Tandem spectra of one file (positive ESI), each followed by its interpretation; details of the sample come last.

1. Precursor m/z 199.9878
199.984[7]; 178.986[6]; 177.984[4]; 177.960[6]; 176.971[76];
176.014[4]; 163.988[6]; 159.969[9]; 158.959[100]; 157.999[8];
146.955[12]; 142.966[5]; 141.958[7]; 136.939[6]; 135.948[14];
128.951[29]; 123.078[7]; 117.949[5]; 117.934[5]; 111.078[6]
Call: Likely inorganic or metal-containing ion. Estimated probability 0.80. RT 13.9 min.

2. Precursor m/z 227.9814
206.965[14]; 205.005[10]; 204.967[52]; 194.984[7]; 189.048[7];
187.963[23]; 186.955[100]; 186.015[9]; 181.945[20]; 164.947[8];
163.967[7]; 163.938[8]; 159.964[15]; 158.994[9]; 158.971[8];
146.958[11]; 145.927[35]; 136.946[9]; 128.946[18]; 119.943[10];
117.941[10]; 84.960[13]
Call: Likely inorganic or metal-containing ion. Estimated probability 0.65. RT 14.0 min.

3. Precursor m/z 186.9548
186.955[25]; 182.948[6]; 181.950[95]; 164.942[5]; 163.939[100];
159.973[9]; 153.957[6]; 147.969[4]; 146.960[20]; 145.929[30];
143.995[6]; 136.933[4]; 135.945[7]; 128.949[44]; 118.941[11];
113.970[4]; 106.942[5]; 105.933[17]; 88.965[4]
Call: Likely inorganic or metal-containing ion. Estimated probability 0.80. RT 14.1 min.

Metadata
MS platform: maXis
Run details: method: maXis; run type: standard; material: torsemide
Dataset: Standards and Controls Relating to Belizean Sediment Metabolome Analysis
